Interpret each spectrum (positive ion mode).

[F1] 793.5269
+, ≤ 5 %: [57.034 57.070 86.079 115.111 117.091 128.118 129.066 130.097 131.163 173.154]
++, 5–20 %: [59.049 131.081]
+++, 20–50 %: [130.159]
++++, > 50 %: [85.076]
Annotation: Fragments with one fitting formula: 131.081 C5H11N2O2+, 130.159 C8H20N+, 85.076 C4H9N2+, 59.049 C3H7O+. Elutes at 11.2 min.

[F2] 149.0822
+, ≤ 5 %: [66.034 68.033 68.050 [C4H6N+ loss of C3H3N3] 81.045 83.060 85.040 95.060 106.038 108.057 110.084 121.076 123.092 132.056 133.076]
++, 5–20 %: [105.033 107.060 [C6H7N2+ loss of CH2N2] 109.076 [C6H9N2+ loss of CN2] 122.071 [C6H8N3+ loss of HCN] 140.082]
+++, 20–50 %: [108.068 [C6H8N2+•] 149.082 [C7H9N4+ precursor]]
++++, > 50 %: [67.029 [C3H3N2+ loss of C4H6N2]]
Annotation: C7H9N4+; most likely C7H8N4 as [M+H]+. No structure assigned. Estimated probability 0.80. Elutes at 11.4 min.
Ranked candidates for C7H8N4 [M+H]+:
  (4,6-Dimethylpyrimidin-2-yl)cyanamide, Cc1cc(C)nc(NC#N)n1 0.18
  (2,6-dimethylpyrimidin-4-yl)cyanamide, Cc1cc(NC#N)nc(C)n1 0.10
  5,7-dimethyl-[1,2,4]triazolo[1,5-a]pyrimidine, Cc1cc(C)n2ncnc2n1 0.06
  not listed 0.66

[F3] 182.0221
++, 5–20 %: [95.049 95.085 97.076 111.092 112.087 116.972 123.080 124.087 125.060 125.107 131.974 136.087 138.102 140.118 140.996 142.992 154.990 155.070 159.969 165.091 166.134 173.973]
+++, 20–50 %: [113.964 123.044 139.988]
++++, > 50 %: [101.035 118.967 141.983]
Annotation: Fragments with one fitting formula: 101.035 C3H5N2O2+. Elutes at 11.2 min.

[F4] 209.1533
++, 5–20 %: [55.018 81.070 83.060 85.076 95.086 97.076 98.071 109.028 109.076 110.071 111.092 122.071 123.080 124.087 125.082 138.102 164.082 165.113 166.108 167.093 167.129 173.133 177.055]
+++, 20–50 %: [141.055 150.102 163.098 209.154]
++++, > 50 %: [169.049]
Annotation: Ion formula probably C13H21O2+. The call may need more than this one scan. Some main peaks are unassigned, so the spectrum may be mixed. Elutes at 11.4 min.

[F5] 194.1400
++, 5–20 %: [70.065 [C4H8N+] 95.060 [C5H7N2+ loss of C4H9N3] 112.051 122.071 [C6H8N3+ loss of C3H8N2] 124.087 [C6H10N3+ loss of C3H6N2] 149.081 [C7H9N4+ loss of C2H7N] 152.081 153.076]
+++, 20–50 %: [59.061 [C2H7N2+] 83.060 [C4H7N2+] 85.076 [C4H9N2+] 89.060 96.081 [C6H10N+ loss of C3H6N4] 97.076 [C5H9N2+ loss of C4H7N3] 109.076 [C6H9N2+ loss of C3H7N3] 110.071 [C5H8N3+ loss of C4H8N2] 111.044 125.060 150.103 [C8H12N3+ loss of CH4N2] 151.098 [C7H11N4+ loss of C2H5N] 152.118 [C8H14N3+ loss of CH2N2]]
++++, > 50 %: [111.092 [C6H11N2+ loss of C3H5N3] 112.087 [C5H10N3+ loss of C4H6N2] 136.087 [C7H10N3+ loss of C2H6N2] 153.055 153.113 [C7H13N4+ loss of C2H3N] 177.113 194.139 [C9H16N5+ precursor]]
Annotation: Ion formula probably C9H16N5+. Estimated probability 0.88. Elutes at 11.3 min.

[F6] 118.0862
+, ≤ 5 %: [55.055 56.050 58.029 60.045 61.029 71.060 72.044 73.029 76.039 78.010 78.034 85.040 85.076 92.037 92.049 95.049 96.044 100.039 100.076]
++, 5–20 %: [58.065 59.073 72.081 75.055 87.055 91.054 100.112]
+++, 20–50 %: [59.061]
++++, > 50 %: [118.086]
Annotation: Composition C5H12NO2+; not identified further. Elutes at 11.5 min.

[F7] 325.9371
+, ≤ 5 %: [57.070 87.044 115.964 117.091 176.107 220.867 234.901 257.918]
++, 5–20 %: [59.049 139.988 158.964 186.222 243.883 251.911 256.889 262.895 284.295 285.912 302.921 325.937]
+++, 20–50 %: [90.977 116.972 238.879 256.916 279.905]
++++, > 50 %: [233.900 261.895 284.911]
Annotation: Reads as inorganic or metal-containing ion. Estimated probability 0.80. Elutes at 11.2 min.

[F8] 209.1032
++, 5–20 %: [55.018 [C3H3O+] 56.050 [C3H6N+] 59.061 [C2H7N2+] 81.070 [C6H9+] 83.060 [C4H7N2+] 95.085 [C7H11+] 97.076 [C5H9N2+] 98.071 [C4H8N3+] 109.028 [C6H5O2+] 110.071 [C5H8N3+ loss of C4H5NO2] 111.092 [C6H11N2+ loss of C3H2N2O2] 122.071 [C6H8N3+ loss of C3H5NO2] 123.080 124.087 [C6H10N3+ loss of C3H3NO2] 125.082 [C5H9N4+ loss of C4H4O2] 138.103 [C7H12N3+ loss of C2HNO2] 164.082 [C8H10N3O+ loss of CH3NO] 166.109 167.093 [C7H11N4O+ loss of C2H2O] 167.129 173.132 177.054 191.129]
+++, 20–50 %: [141.055 150.103 [C8H12N3+ loss of CHNO2] 163.098 [C8H11N4+ loss of CH2O2] 209.103 [C9H13N4O2+ precursor]]
++++, > 50 %: [169.049]
Annotation: Ion formula probably C9H13N4O2+. This scan alone may not settle the call. Estimated probability 0.76. Elutes at 11.4 min.

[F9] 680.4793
+, ≤ 5 %: [59.049 327.077 [C18H16O4P+] 384.145]
++, 5–20 %: [57.070 [C4H9+ from *C(C)(C)C] 440.207 496.269 552.332 608.395 664.457]
+++, 20–50 %: [383.140 [C22H24O4P+] 551.329 [C34H48O4P+] 607.391 [C38H56O4P+ loss of C4H11N] 663.453 [C42H64O4P+ loss of NH3]]
++++, > 50 %: [439.203 [C26H32O4P+] 495.266 [C30H40O4P+]]
Annotation: [M+NH4]+ of C42H63O4P, probably Tris(2,4-di-tert-butylphenyl)phosphate, CC(C)(C)c1ccc(OP(=O)(Oc2ccc(C(C)(C)C)cc2C(C)(C)C)Oc2ccc(C(C)(C)C)cc2C(C)(C)C)c(C(C)(C)C)c1. Likely class: Organic phosphoric acids and derivatives. Estimated probability 0.86. Elutes at 11.2 min.
Ranked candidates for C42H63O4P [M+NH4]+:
  Tris(2,4-di-tert-butylphenyl)phosphate, CC(C)(C)c1ccc(OP(=O)(Oc2ccc(C(C)(C)C)cc2C(C)(C)C)Oc2ccc(C(C)(C)C)cc2C(C)(C)C)c(C(C)(C)C)c1 0.86
  not listed 0.14

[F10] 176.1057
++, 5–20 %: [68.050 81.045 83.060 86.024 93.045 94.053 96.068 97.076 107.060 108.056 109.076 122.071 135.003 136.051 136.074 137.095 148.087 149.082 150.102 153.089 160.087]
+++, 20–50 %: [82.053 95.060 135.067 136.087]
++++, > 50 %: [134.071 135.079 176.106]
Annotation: Fragments with one fitting formula: 160.087 C9H10N3+, 149.082 C7H9N4+, 148.087 C8H10N3+, 136.087 C7H10N3+, 135.067 C6H7N4+, 134.071 C7H8N3+, 122.071 C6H8N3+, 109.076 C6H9N2+, 108.056 C5H6N3+, 107.060 C6H7N2+, 68.050 C4H6N+. Elutes at 11.4 min.

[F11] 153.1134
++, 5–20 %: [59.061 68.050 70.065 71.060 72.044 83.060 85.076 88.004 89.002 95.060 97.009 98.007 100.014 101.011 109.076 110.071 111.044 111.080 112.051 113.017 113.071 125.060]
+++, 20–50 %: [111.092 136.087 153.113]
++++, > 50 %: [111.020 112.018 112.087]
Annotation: Composition C7H13N4+; not identified further. Elutes at 11.4 min.

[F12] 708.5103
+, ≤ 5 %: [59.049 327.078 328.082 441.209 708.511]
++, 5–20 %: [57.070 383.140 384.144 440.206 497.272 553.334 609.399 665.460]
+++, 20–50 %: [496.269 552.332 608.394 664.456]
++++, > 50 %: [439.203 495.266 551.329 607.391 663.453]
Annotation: Losses from the precursor: C2H7N to 663.453. Fragments with one fitting formula: 57.070 C4H9+. Elutes at 11.2 min.

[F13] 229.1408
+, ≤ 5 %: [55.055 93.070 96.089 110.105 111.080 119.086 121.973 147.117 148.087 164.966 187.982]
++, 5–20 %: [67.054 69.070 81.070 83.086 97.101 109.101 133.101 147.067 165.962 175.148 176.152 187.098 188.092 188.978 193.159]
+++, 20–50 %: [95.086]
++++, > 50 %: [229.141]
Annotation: Fragments with one fitting formula: 148.087 C8H10N3+. Elutes at 11.4 min.

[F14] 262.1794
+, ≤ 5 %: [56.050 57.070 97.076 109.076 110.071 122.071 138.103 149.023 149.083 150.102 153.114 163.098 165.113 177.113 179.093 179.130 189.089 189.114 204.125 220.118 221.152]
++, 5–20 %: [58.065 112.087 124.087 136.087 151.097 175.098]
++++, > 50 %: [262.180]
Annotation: Ion formula probably C16H24NO2+. This scan alone may not settle the call. Elutes at 11.4 min.

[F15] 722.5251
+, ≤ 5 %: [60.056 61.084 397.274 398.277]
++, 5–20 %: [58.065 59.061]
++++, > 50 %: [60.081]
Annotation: Candidate ion formulas, none certain: C47H68N3O3+ (score 0.34, explains 89%). Fragments with one fitting formula: 60.081 C3H10N+, 59.061 C2H7N2+, 58.065 C3H8N+. Elutes at 11.2 min.

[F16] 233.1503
++, 5–20 %: [56.050 [C3H6N+] 59.061 [C2H7N2+] 83.060 [C4H7N2+] 97.076 [C5H9N2+] 98.071 [C4H8N3+] 111.092 [C6H11N2+] 134.071 [C7H8N3+ loss of C4H9N3] 148.086 [C8H10N3+ loss of C3H7N3] 163.098 [C8H11N4+ loss of C3H6N2] 188.093 [C9H10N5+ loss of C2H7N] 191.092 206.140 [C10H16N5+ loss of HCN]]
+++, 20–50 %: [109.076 [C6H9N2+] 110.071 [C5H8N3+] 112.087 [C5H10N3+] 122.071 [C6H8N3+] 124.087 [C6H10N3+] 136.087 [C7H10N3+ loss of C4H7N3] 149.082 [C7H9N4+ loss of C4H8N2] 150.102 [C8H12N3+ loss of C3H5N3] 151.098 [C7H11N4+ loss of C4H6N2] 174.127 175.097 [C9H11N4+ loss of C2H6N2] 190.109 [C9H12N5+ loss of C2H5N] 191.129 [C10H15N4+ loss of CH2N2] 216.124 [C11H14N5+ loss of NH3]]
++++, > 50 %: [192.124 [C9H14N5+ loss of C2H3N] 233.152 [C11H17N6+ precursor]]
Annotation: Ion formula probably C11H17N6+. Another ion of the same compound would help confirm this. Estimated probability 0.86. Elutes at 11.4 min.

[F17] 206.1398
++, 5–20 %: [56.050 [C3H6N+] 58.065 [C3H8N+] 83.060 [C4H7N2+] 95.060 [C5H7N2+] 98.071 [C4H8N3+] 110.071 [C5H8N3+ loss of C5H8N2] 115.964 123.092 [C7H11N2+ loss of C3H5N3] 138.103 [C7H12N3+ loss of C3H4N2] 164.117 166.097]
+++, 20–50 %: [73.065 97.076 [C5H9N2+] 109.076 [C6H9N2+ loss of C4H7N3] 112.087 [C5H10N3+ loss of C5H6N2] 116.053 122.071 [C6H8N3+ loss of C4H8N2] 124.087 [C6H10N3+ loss of C4H6N2] 137.082 [C6H9N4+ loss of C4H7N] 148.087 [C8H10N3+ loss of C2H6N2] 163.098 [C8H11N4+ loss of C2H5N] 164.093 [C7H10N5+ loss of C3H6] 165.077 179.093 189.113 [C10H13N4+ loss of NH3] 191.143]
++++, > 50 %: [165.113 [C8H13N4+ loss of C2H3N] 206.140 [C10H16N5+ precursor]]
Annotation: Ion formula probably C10H16N5+. Estimated probability 0.88. Elutes at 11.3 min.

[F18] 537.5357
+, ≤ 5 %: [300.310]
++, 5–20 %: [283.282 537.538 [C34H69N2O2+ precursor]]
+++, 20–50 %: [281.295 [C18H37N2+] 299.306 [C18H39N2O+]]
++++, > 50 %: [282.279 [C18H36NO+]]
Annotation: [M+H]+ of C34H68N2O2; a weak lead is N-[2-(hexadecanoylamino)ethyl]hexadecanamide, CCCCCCCCCCCCCCCC(=O)NCCNC(=O)CCCCCCCCCCCCCCC or something close to it. Likely class: Fatty Acyls. Estimated probability 0.68. Elutes at 11.5 min.
Ranked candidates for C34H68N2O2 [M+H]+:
  N-[2-(hexadecanoylamino)ethyl]hexadecanamide, CCCCCCCCCCCCCCCC(=O)NCCNC(=O)CCCCCCCCCCCCCCC 0.68
  not listed 0.32

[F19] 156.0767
++, 5–20 %: [58.065 [C3H8N+ loss of C3H2N2O2] 59.037 59.061 [C2H7N2+ loss of C4H3NO2] 69.070 [C5H9+ loss of CHN3O2] 70.065 [C4H8N+ loss of C2H2N2O2] 72.081 [C4H10N+ loss of C2N2O2] 84.056 [C3H6N3+ loss of C3H4O2] 85.040 [C3H5N2O+ loss of C3H5NO] 85.076 [C4H9N2+ loss of C2HNO2] 97.065 97.076 [C5H9N2+ loss of CHNO2] 98.096 109.076 111.092 112.087 [C5H10N3+ loss of CO2] 113.107 114.066 [C4H8N3O+ loss of C2H2O] 114.103 115.095 138.102 139.123 156.077 [C6H10N3O2+ precursor]]
+++, 20–50 %: [69.045 [C3H5N2+ loss of C3H5NO2] 115.050 [C4H7N2O2+ loss of C2H3N]]
++++, > 50 %: [98.047 110.071 [C5H8N3+ loss of CH2O2] 114.091 139.074 [C6H9N3O+•]]
Annotation: [M+H]+ of C6H9N3O2; best candidate, uncertain: histidine, NC(Cc1c[nH]cn1)C(=O)O. Estimated probability 0.56. Elutes at 11.5 min.
Ranked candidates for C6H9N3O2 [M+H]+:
  histidine, NC(Cc1c[nH]cn1)C(=O)O 0.56
  not listed 0.44

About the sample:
Source given for the study: built environment
Mass spectrometer: Q Exactive
Study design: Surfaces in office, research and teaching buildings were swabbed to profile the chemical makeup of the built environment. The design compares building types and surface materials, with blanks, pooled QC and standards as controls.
Sample: method: C18 positive ESI Q Exactive Plus; surface location: water_fountain; material: metal surface swab; setting: teaching building; extract: 50% ethanol
Study: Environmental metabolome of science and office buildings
Tags: built environment
